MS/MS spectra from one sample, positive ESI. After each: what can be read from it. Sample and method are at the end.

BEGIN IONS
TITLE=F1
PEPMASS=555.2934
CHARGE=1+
57.0707 244 C4H9+
69.0705 42 C5H9+
71.0862 241 C5H11+
81.0338 48 C5H5O+
81.0706 127 C6H9+
83.0862 110 C6H11+
85.1017 166 C6H13+
92.0270 45
92.0620 43
95.0859 180 C7H11+
98.9845 417 H4O4P+
100.1129 40
109.0289 104 C6H5O2+
109.1018 67 C8H13+
123.1171 54 C9H15+
155.0103 999 C3H8O5P+
238.9777 46
239.2384 85 C16H31O+
313.2736 689 C19H37O3+
317.0645 71 C9H18O10P+
393.2399 143 C19H38O6P+
401.2914 73 C22H41O6+
537.2786 107
END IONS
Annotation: Probably LPI 16:0, C25H49O12P, as [M+H-H2O]+. Elutes at 279 s.

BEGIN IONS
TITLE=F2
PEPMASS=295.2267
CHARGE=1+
55.0550 99 C4H7+
57.0706 57 C4H9+
67.0550 386 C5H7+
69.0707 241 C5H9+
71.0863 546 C5H11+
79.0550 299 C6H7+
81.0342 228 C5H5O+
81.0705 398 C6H9+
83.0498 136 C5H7O+
83.0861 118 C6H11+
91.0546 197 C7H7+
93.0704 470 C7H9+
95.0498 207 C6H7O+
95.0861 257 C7H11+
97.0651 87 C6H9O+
97.1016 74 C7H13+
99.0810 311 C6H11O+
105.0703 136 C8H9+
107.0860 257 C8H11+
109.0651 58 C7H9O+
109.1016 134 C8H13+
119.0856 130 C9H11+
121.1014 167 C9H13+
133.1014 172 C10H13+
135.1170 228 C10H15+
147.1168 120 C11H15+
149.1329 123 C11H17+
151.1116 373 C10H15O+
161.1325 228 C12H17+
163.1116 76 C11H15O+
179.1428 505 C12H19O+
199.1488 59 C15H19+ (loss of C3H12O3)
241.1954 106 C18H25+ (loss of 3 H2O)
259.2055 63 C18H27O+ (loss of 2 H2O)
277.2159 999 C18H29O2+ (loss of H2O)
295.2276 78 C18H31O3+ precursor
END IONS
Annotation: Tentatively the lipid FA 18:3;O (C18H30O3, [M+H]+). Elutes at 279 s.

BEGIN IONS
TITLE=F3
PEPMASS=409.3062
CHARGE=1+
69.0706 69 C5H9+
81.0704 142 C6H9+
83.0611 198 C4H7N2+
84.0452 581 C4H6NO+
87.9706 56
95.0857 101 C7H11+
102.0551 66 C4H8NO2+
129.0661 439 C5H9N2O2+
130.0499 999 C5H8NO3+
147.0763 225 C5H11N2O3+
209.0943 58
209.9011 65
219.7502 73
305.6701 67
332.1729 64
395.8971 55
409.3058 83 C23H41N2O4+ precursor
END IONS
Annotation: Tentatively the lipid FA 18:2 amide of glutamine (C23H40N2O4, [M+H]+). Elutes at 285 s.

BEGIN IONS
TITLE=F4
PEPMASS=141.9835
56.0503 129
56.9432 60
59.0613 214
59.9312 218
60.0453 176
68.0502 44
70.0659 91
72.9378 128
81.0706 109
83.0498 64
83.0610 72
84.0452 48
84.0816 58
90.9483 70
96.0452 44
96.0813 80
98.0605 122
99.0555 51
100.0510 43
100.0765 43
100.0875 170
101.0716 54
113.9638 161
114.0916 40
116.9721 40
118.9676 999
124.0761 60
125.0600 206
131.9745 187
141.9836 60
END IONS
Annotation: Likely chromium adduct ion: CrC2H6N2O2+. Elutes at 289 s.

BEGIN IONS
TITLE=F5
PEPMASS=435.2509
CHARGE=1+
55.0551 142 C4H7+
57.0342 119 C3H5O+
57.0708 54 C4H9+
67.0550 570 C5H7+
69.0706 269 C5H9+
75.0446 48 C3H7O2+
79.0549 153 C6H7+
81.0705 724 C6H9+
83.0862 192 C6H11+
91.0547 83 C7H7+
93.0702 212 C7H9+
95.0859 609 C7H11+
97.1015 91 C7H13+
98.9845 999 H4O4P+
105.0701 110 C8H9+
107.0855 146 C8H11+
109.1014 344 C8H13+
119.0856 93 C9H11+
121.1013 175 C9H13+
123.1171 158 C9H15+
133.1011 143 C10H13+
135.1167 64 C10H15+
137.1320 101 C10H17+
147.1169 96 C11H15+
149.1321 76 C11H17+
151.1480 96 C11H19+
155.0102 903 C3H8O5P+
161.1324 101 C12H17+
163.1479 62 C12H19+
173.0207 113 C3H10O6P+
175.1482 59 C13H19+
245.2257 247 C18H29+
263.2366 726 C18H31O+
337.2323 46
337.2729 838 C21H37O3+ (loss of H3PO4)
417.2406 152 C21H38O6P+ (loss of H2O)
END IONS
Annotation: Tentatively the lipid LPA 18:2 (C21H39O7P, [M+H]+). Elutes at 290 s.

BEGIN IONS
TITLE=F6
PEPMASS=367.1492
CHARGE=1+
54.0315 52
81.0709 56 C6H9+
88.0317 47 C7H4+•
93.0704 58 C7H9+
97.9393 51
131.0863 60 C10H11+
133.1012 67 C10H13+
147.1172 108 C11H15+
170.9102 58
349.2877 94
367.1492 999 C20H28ClO2S+ precursor
END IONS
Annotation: Best ion formula, uncertain: C20H28ClO2S+. Elutes at 291 s.
Ranked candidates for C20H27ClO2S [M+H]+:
  CC12CCC3C(CCC4=C(SCCl)C(=O)CCC43C)C1CCC2=O (42%)
  CC12CCC3C(CCC4=C(SCCl)CCCC43C)C1C(=O)C(=O)C2 (10%)
  other (48%)

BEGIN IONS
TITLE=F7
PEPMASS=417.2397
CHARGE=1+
55.0552 51 C4H7+
67.0552 357 C5H7+
69.0709 92 C5H9+
79.0553 102 C6H7+
81.0708 454 C6H9+
83.0865 93 C6H11+
91.0549 72 C7H7+
93.0707 133 C7H9+
95.0863 492 C7H11+
97.1019 57 C7H13+
98.9849 519 H4O4P+
105.0705 51 C8H9+
107.0861 101 C8H11+
109.1018 232 C8H13+
119.0861 59 C9H11+
121.1019 86 C9H13+
123.1174 118 C9H15+
133.1015 100 C10H13+
135.1174 65 C10H15+
137.1326 59 C10H17+
147.1170 57 C11H15+
149.1328 60 C11H17+
151.1486 56 C11H19+
155.0108 999 C3H8O5P+
161.1333 49 C12H17+
163.1490 53 C12H19+
175.1487 41 C13H19+
245.2273 177 C18H29+
263.2374 473 C18H31O+
END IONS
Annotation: Best ion formula, uncertain: C21H38O6P+. Elutes at 292 s.
Ranked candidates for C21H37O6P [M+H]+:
  CPA(18:2(9Z,12Z)/0:0), CCCCCC=CCC=CCCCCCCCC(=O)OCC1COP(=O)(O)O1 (43%)
  other (57%)

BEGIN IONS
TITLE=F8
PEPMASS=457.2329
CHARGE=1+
55.0552 22 C4H7+
57.0344 11 C3H5O+
67.0552 76 C5H7+
69.0708 36 C5H9+
78.1015 13
81.0708 81 C6H9+
83.0862 27 C6H11+
93.0706 15 C7H9+
95.0863 93 C7H11+
95.9772 12
97.1017 18 C7H13+
109.1017 30 C8H13+
120.9666 147
121.1015 15 C9H13+
123.1178 18 C9H15+
176.9927 17 C3H7NaO5P+
195.0034 109 C3H9NaO6P+
205.0990 13
337.2741 155 C19H38NaO3+
359.2545 27
377.2664 32 C21H38NaO4+ (loss of HPO3)
439.2222 51 C21H37NaO6P+ (loss of H2O)
457.2330 999 C21H39NaO7P+ precursor
END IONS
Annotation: Tentatively the lipid LPA 18:2 (C21H39O7P, [M+Na]+). Elutes at 295 s.

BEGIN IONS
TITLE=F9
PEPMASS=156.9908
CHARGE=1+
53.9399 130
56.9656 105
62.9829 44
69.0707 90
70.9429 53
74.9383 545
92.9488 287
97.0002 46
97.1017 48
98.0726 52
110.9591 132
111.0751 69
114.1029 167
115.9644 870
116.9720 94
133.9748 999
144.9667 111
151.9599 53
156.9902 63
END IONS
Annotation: Likely inorganic or metal-containing ion. Elutes at 296 s.

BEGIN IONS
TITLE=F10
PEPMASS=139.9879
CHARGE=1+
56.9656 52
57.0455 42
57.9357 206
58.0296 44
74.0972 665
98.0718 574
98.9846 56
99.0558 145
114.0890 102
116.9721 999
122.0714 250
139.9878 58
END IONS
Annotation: Likely inorganic or metal-containing ion. This scan alone may not settle the call. Elutes at 307 s.

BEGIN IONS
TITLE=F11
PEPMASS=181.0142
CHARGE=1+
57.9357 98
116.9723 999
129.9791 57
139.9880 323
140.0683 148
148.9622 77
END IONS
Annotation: Likely inorganic or metal-containing ion. Elutes at 309 s.

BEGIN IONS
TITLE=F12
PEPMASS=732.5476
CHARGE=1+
65.0699 42
79.0639 42
87.0448 117 C4H7O2+
89.0604 999 C4H9O2+
107.0707 68 C4H11O3+
133.0862 416 C6H13O3+
177.1126 77 C8H17O4+
547.3342 288 C24H51O13+
732.5479 305 C36H78NO13+ precursor
END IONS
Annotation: Tentatively CCCCCCCCCCCCOCCOCCOCCOCCOCCOCCOCCOCCOCCOCCOCCOCCO or a related isomer (C36H74O13, [M+NH4]+). Elutes at 311 s.
Ranked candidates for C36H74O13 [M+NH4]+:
  CCCCCCCCCCCCOCCOCCOCCOCCOCCOCCOCCOCCOCCOCCOCCOCCO (57%)
  CCCCCCCCCCCCC(O)COCCOCCOCCOCCOCCOCCOCCOCCOCCOCCOCCO (3%)
  other (40%)

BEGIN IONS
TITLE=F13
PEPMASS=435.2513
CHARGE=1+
55.0551 88 C4H7+
57.0343 122 C3H5O+
57.0707 63 C4H9+
67.0551 607 C5H7+
69.0707 261 C5H9+
71.0863 69 C5H11+
79.0549 139 C6H7+
81.0705 729 C6H9+
83.0862 141 C6H11+
91.0547 106 C7H7+
93.0703 173 C7H9+
95.0860 684 C7H11+
97.0651 73 C6H9O+
97.1015 100 C7H13+
98.9847 847 H4O4P+
105.0702 66 C8H9+
107.0859 108 C8H11+
109.1015 397 C8H13+
119.0858 92 C9H11+
121.1012 182 C9H13+
123.1171 154 C9H15+
133.1011 118 C10H13+
135.1169 71 C10H15+
137.1326 76 C10H17+
147.1166 85 C11H15+
149.1324 76 C11H17+
151.1483 65 C11H19+
155.0103 999 C3H8O5P+
161.1331 60 C12H17+
173.0211 133 C3H10O6P+
175.1482 74 C13H19+
245.2262 269 C18H29+
263.2367 719 C18H31O+
337.2734 808 C21H37O3+ (loss of H3PO4)
417.2423 135 C21H38O6P+ (loss of H2O)
435.2534 112 C21H40O7P+ precursor
END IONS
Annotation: Tentatively the lipid LPA 18:2 (C21H39O7P, [M+H]+). Elutes at 314 s.

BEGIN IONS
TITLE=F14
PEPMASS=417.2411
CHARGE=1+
55.0551 81 C4H7+
57.0345 43 C3H5O+
57.0708 56 C4H9+
67.0551 391 C5H7+
69.0707 90 C5H9+
71.0862 47 C5H11+
79.0550 93 C6H7+
81.0706 475 C6H9+
83.0862 100 C6H11+
91.0547 64 C7H7+
91.9699 76
93.0704 97 C7H9+
95.0862 560 C7H11+
97.1018 61 C7H13+
98.9848 619 H4O4P+
105.0701 47 C8H9+
107.0857 82 C8H11+
109.1016 261 C8H13+
121.1013 133 C9H13+
123.1171 123 C9H15+
133.1010 68 C10H13+
135.1167 52 C10H15+
137.1330 56 C10H17+
147.1168 57 C11H15+
149.1323 62 C11H17+
151.1484 56 C11H19+
155.0105 999 C3H8O5P+
161.1329 55 C12H17+
163.1477 93 C12H19+
165.1640 50 C12H21+
245.2268 164 C18H29+
263.2373 451 C18H31O+
417.2411 75 C21H38O6P+ precursor
END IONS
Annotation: Best ion formula, uncertain: C21H38O6P+. Elutes at 315 s.
Ranked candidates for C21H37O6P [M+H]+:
  CPA(18:2(9Z,12Z)/0:0), CCCCCC=CCC=CCCCCCCCC(=O)OCC1COP(=O)(O)O1 (43%)
  other (57%)

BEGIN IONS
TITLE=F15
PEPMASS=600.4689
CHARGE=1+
87.0448 57 C4H7O2+
89.0604 999 C4H9O2+
133.0861 448 C6H13O3+
177.1125 127 C8H17O4+
415.2546 299 C18H39O10+
600.4690 220 C30H66NO10+ precursor
END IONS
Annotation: [M+NH4]+ of C30H62O10; probably Polidocanol, CCCCCCCCCCCCOCCOCCOCCOCCOCCOCCOCCOCCOCCO or a near isomer. Likely class: Organooxygen compounds. Elutes at 317 s.
Ranked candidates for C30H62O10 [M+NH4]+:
  Polidocanol, CCCCCCCCCCCCOCCOCCOCCOCCOCCOCCOCCOCCOCCO (85%)
  other (15%)

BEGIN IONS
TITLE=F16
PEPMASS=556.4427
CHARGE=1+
87.0446 41 C4H7O2+
89.0604 999 C4H9O2+
107.0708 42 C4H11O3+
133.0862 470 C6H13O3+
177.1123 115 C8H17O4+
371.2278 454 C16H35O9+
556.4426 200 C28H62NO9+ precursor
END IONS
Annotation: [M+NH4]+ of C28H58O9; probably Octaethylene glycol monododecyl ether, CCCCCCCCCCCCOCCOCCOCCOCCOCCOCCOCCOCCO or a near isomer. Likely class: Organooxygen compounds. Elutes at 318 s.
Ranked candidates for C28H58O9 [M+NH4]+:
  Octaethylene glycol monododecyl ether, CCCCCCCCCCCCOCCOCCOCCOCCOCCOCCOCCOCCO (71%)
  other (29%)

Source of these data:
Organism or sample type: Solanum tuberosum
Instrument: Orbitrap
This injection: material: tuber skin (periderm); extract: methanol with 1% acetic acid
Tags: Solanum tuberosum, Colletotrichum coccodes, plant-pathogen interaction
